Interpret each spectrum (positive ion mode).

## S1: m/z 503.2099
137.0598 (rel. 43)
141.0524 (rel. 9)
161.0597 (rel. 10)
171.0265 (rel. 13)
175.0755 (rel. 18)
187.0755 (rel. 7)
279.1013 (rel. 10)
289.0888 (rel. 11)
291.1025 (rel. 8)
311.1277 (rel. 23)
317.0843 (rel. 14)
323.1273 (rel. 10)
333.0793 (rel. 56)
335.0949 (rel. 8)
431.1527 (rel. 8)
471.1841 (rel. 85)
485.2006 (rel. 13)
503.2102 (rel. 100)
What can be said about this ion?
Precursor loses H2O to 485.2006, CH4O to 471.1841. Likely formula C21H36O12 ([M+Na]+, ion C21H36NaO12+). This scan alone may not settle the call. (p = 0.87). Eluted at 265 s.

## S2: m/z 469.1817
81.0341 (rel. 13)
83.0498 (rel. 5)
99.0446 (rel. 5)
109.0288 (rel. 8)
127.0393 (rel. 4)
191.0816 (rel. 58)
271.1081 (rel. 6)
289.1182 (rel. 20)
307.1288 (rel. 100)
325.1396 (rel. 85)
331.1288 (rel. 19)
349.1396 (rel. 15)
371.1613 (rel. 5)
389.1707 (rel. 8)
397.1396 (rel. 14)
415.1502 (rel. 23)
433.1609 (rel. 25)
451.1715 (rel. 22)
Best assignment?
Precursor loses H2O to 451.1715, 2 H2O to 433.1609, 3 H2O to 415.1502, C6H10O5 to 307.1288. Ion formula probably C21H29N2O10+. (p = 0.85). Eluted at 266 s.

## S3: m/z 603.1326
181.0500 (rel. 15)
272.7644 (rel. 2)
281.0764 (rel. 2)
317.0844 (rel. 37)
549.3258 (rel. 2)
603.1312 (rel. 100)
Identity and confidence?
Likely formula C26H28O15 ([M+Na]+, ion C26H28NaO15+). (p = 0.72). Eluted at 267 s.
Ranked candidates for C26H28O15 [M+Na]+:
- Kaempferol 3-xylosylglucoside, O=c1c(OC2OC(COC3OC(CO)C(O)C3O)C(O)C(O)C2O)c(-c2ccc(O)cc2)oc2cc(O)cc(O)c12 0.26
- O=c1cc(-c2ccc(O)cc2OC2OC(COC3OCC(O)C(O)C3O)C(O)C(O)C2O)oc2cc(O)cc(O)c12 0.04
- O=c1cc(-c2ccc(O)cc2)oc2cc(OC3OC(COC4OCC(O)C(O)C4O)C(O)C(O)C3O)c(O)c(O)c12 0.04
- something else 0.66

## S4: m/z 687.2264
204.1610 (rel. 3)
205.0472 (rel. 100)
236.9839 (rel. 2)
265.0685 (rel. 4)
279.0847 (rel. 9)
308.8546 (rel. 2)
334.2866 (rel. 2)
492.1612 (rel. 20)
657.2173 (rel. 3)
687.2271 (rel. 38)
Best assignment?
Ion formula probably C32H40NaO15+. (p = 0.53). Eluted at 269 s.

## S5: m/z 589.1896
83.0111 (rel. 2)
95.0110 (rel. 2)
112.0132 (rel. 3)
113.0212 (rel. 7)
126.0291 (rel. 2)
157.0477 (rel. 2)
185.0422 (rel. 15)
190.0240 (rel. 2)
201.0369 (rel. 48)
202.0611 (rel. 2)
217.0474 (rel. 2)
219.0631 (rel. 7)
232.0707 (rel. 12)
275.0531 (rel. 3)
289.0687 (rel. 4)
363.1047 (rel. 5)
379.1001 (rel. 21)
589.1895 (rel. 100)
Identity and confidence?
Likely formula C27H34O13 ([M+Na]+, ion C27H34NaO13+). (p = 0.86). Eluted at 272 s.

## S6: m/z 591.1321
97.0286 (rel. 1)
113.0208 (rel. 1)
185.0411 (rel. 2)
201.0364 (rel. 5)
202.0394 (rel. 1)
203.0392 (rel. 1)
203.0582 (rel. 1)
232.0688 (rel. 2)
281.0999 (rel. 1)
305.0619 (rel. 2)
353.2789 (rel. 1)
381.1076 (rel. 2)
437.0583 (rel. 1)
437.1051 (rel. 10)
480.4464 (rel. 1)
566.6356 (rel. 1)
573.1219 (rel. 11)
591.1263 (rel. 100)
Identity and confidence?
Precursor loses H2O to 573.1219. By mass alone: 97.0286 C5H5O2+. Eluted at 273 s.

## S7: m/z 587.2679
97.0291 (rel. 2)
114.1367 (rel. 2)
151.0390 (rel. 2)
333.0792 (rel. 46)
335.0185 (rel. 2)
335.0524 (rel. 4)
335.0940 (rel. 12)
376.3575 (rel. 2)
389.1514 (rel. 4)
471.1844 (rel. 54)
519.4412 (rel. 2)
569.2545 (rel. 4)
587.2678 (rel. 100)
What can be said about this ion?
Ion formula probably C26H44NaO13+. (p = 0.68). Eluted at 274 s.

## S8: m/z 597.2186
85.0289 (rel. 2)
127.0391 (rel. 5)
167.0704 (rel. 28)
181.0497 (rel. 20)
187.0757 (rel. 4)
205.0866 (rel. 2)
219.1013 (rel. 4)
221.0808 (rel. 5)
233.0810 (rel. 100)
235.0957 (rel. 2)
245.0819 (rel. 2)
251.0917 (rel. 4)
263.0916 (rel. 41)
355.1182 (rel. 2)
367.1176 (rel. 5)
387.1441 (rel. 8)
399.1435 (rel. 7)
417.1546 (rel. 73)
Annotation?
Precursor loses C6H12O6 to 417.1546. Tentatively COc1cc(C(=O)C2COC(c3cc(OC)c(OC4OC(CO)C(O)C(O)C4O)c(OC)c3)C2CO)cc(OC)c1O or a related isomer (C28H36O14, [M+H]+). Class: Lignan glycosides. (p = 0.52). Eluted at 276 s.

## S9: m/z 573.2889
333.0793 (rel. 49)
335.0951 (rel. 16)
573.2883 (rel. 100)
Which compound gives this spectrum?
Likely formula C26H46O12 ([M+Na]+, ion C26H46NaO12+). (p = 0.99). Eluted at 279 s.

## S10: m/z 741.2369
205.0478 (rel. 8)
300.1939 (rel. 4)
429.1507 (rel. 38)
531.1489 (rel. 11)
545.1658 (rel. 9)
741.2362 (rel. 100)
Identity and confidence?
Ion formula probably C35H42NaO16+. Eluted at 281 s.

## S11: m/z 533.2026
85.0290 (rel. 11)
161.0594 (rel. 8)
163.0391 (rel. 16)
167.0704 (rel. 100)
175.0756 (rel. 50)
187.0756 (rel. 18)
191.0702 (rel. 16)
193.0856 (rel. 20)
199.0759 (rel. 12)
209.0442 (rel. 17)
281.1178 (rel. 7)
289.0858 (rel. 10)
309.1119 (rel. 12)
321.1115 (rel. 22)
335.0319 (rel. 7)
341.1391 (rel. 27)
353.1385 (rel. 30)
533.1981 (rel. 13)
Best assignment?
Precursor loses C6H12O6 to 353.1385. Tentatively COc1cc(C2Oc3c(OC)cc(C=CCO)cc3C2COC2OC(CO)C(O)C(O)C2O)cc(OC)c1O or a related isomer (C27H34O12, [M+H-H2O]+). Class: 2-arylbenzofuran flavonoids. (p = 0.51). Eluted at 281 s.

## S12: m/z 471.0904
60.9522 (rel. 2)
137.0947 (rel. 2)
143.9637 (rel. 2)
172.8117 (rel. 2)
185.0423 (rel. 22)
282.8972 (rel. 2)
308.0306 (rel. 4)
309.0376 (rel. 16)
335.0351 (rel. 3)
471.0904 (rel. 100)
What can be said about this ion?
Precursor loses C6H10O5 to 309.0376. [M+Na]+ of C21H20O11; probably Kaempferol-3-O-glucoside, O=c1c(OC2OC(CO)C(O)C(O)C2O)c(-c2ccc(O)cc2)oc2cc(O)cc(O)c12 or a near isomer. Class: Flavonoids. (p = 0.79). Eluted at 284 s.
Ranked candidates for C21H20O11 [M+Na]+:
- Kaempferol-3-O-glucoside, O=c1c(OC2OC(CO)C(O)C(O)C2O)c(-c2ccc(O)cc2)oc2cc(O)cc(O)c12 0.79
- kaempferol 3-O-glucofuranoside, O=c1c(OC2OC(C(O)CO)C(O)C2O)c(-c2ccc(O)cc2)oc2cc(O)cc(O)c12 0.04
- something else 0.17

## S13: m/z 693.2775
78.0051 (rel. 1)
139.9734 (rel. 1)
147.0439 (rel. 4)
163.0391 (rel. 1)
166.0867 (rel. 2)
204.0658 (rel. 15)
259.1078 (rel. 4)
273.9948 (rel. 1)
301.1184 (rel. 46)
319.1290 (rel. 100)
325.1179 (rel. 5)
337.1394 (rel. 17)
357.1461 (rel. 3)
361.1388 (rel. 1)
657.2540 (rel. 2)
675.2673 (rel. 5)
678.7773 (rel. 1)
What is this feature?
Likely formula C35H40N4O11 ([M+H]+, ion C35H41N4O11+). Class: Tetrapyrroles and derivatives. (p = 0.74). Eluted at 285 s.
Ranked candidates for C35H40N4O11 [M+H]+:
- COC(=O)C1C(=O)c2c([nH]c(Cc3[nH]c(C=O)c(C)c3CCO)c2C)C1c1[nH]c(C=C2NC(=O)C(C(O)CO)=C2CO)c(C)c1CCC(=O)O (in silico) 0.11
- something else 0.89

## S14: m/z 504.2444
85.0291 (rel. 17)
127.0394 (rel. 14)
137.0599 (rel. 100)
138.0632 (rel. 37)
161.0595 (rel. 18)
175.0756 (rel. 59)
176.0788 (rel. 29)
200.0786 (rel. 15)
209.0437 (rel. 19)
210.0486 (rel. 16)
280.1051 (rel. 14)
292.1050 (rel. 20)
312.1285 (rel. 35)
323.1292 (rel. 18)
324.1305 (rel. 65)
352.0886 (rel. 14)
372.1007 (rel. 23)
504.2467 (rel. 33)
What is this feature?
Ion formula probably C23H38NO11+. (p = 0.78). Eluted at 285 s.

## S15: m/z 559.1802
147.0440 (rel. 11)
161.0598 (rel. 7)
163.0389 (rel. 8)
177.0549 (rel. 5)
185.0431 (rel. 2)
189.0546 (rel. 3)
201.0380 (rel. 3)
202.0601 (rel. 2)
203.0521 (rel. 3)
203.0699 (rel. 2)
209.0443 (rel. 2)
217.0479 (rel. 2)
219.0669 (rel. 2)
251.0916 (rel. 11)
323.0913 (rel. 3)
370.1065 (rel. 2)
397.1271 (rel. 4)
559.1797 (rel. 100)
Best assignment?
Precursor loses C6H10O5 to 397.1271. Ion formula probably C26H32NaO12+. This scan alone may not settle the call. (p = 0.81). Eluted at 286 s.

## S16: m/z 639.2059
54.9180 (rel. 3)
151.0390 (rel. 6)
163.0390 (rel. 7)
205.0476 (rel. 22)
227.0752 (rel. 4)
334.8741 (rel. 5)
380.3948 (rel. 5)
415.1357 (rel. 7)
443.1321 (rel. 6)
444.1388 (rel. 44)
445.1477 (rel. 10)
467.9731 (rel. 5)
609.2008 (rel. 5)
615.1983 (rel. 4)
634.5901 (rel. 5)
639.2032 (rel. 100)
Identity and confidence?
Ion formula probably C31H36NaO13+. (p = 0.80). Eluted at 286 s.

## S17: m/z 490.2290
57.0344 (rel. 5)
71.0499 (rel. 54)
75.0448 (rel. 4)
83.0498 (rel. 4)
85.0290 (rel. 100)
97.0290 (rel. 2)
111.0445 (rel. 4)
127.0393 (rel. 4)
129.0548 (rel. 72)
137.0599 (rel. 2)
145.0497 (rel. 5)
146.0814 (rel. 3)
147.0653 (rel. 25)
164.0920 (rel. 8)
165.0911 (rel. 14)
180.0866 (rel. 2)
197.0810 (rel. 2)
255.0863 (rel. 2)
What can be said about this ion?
Tentatively Eugenol rutinoside, C=CCc1ccc(OC2OC(COC3OC(C)C(O)C(O)C3O)C(O)C(O)C2O)c(OC)c1 or a related isomer (C22H32O11, [M+NH4]+). (p = 0.52). Eluted at 289 s.
Ranked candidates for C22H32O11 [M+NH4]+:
- Eugenol rutinoside, C=CCc1ccc(OC2OC(COC3OC(C)C(O)C(O)C3O)C(O)C(O)C2O)c(OC)c1 0.35
- something else 0.65

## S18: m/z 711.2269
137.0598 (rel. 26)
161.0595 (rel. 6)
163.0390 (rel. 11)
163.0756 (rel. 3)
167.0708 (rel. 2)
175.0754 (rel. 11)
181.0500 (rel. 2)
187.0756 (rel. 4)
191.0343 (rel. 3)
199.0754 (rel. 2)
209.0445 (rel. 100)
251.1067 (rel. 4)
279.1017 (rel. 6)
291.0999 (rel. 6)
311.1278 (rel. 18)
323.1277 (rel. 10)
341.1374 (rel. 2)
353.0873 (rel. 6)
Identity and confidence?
Formula candidates: C29H44O18P+ (98% of fragment height); C34H40NaO15+ (98% of fragment height). Eluted at 290 s.

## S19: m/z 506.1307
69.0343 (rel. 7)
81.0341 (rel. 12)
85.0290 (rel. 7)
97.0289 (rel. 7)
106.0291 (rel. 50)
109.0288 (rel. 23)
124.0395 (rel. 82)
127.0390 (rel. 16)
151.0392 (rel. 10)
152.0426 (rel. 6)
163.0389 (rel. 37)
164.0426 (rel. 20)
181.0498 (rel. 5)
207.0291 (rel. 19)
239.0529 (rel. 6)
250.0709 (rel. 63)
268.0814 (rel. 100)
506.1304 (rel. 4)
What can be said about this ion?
By mass alone: 127.0390 C6H7O3+, 124.0395 C6H6NO2+, 109.0288 C6H5O2+, 97.0289 C5H5O2+, 81.0341 C5H5O+. Eluted at 297 s.

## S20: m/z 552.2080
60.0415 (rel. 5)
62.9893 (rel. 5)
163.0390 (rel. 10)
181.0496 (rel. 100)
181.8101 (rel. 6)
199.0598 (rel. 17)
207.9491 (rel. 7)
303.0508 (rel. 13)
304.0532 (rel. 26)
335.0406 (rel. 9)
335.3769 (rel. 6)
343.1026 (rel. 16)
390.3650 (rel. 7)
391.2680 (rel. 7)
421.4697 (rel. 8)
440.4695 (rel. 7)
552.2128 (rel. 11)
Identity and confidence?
Ion formula probably C26H34NO12+. (p = 0.61). Eluted at 297 s.

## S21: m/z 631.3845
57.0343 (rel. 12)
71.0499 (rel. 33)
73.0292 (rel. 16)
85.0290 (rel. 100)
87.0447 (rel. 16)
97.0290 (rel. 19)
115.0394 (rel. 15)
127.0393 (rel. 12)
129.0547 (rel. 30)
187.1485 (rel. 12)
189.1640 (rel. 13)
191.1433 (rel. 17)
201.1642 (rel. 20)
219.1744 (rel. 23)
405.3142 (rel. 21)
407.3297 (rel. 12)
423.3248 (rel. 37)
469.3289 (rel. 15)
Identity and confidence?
Likely formula C36H54O9 ([M+H]+, ion C36H55O9+). Class: Prenol lipids. (p = 0.71). Eluted at 300 s.

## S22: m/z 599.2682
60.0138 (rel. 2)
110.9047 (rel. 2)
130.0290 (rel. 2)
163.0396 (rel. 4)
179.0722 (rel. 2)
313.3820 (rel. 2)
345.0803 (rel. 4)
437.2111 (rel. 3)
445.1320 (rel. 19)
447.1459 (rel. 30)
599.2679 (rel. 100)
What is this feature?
Ion formula probably C27H44NaO13+. Eluted at 302 s.

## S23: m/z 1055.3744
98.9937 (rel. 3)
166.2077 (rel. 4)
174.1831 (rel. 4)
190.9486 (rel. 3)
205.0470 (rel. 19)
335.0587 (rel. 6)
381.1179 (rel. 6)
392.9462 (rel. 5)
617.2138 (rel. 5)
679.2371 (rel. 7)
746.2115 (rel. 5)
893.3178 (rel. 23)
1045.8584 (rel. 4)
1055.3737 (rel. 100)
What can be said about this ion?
Likely formula C50H64O23 ([M+Na]+, ion C50H64NaO23+). This ion alone may not settle the call. (p = 0.81). Eluted at 303 s.

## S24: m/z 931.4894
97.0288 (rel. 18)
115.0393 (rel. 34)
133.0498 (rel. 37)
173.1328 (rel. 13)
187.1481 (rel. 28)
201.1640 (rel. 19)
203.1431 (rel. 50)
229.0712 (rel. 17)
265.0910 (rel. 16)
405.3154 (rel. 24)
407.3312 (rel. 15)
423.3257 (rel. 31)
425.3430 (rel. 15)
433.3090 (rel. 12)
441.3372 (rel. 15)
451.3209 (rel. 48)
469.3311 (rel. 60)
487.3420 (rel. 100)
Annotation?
Tentatively CC1(C)CCC2(C(=O)OC3OCC(O)C(O)C3O)C(OC3OC(CO)C(O)C(O)C3OC3OCC(O)C(O)C3O)CC3(C)C(=CCC4C5(C)CC(O)C(O)C(C)(CO)C5CCC43C)C2C1 or a related isomer (C46H74O19, [M+H]+). (p = 0.51). Eluted at 306 s.

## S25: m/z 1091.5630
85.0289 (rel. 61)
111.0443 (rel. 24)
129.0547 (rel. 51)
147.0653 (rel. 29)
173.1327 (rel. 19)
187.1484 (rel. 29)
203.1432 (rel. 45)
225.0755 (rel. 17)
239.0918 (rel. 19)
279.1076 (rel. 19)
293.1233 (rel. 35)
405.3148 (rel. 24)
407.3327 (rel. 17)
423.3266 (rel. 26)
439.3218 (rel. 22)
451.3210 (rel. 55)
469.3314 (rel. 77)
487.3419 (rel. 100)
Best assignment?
Tentatively CC1OC(OC(=O)C23CCC(C)(C)CC2C2=CCC4C5(C)CC(O)C(OC6OC(CO)C(O)C(O)C6O)C(C)(CO)C5CCC4(C)C2(C)CC3O)C(OC2OC(C)C(OC3OCC(O)C(O)C3O)C(O)C2O)C(O)C1O or a related isomer (C53H86O23, [M+H]+). Class: Prenol lipids. (p = 0.52). Eluted at 309 s.

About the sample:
Organism: Euthamia graminifolia
Acquired on: Orbitrap Fusion
This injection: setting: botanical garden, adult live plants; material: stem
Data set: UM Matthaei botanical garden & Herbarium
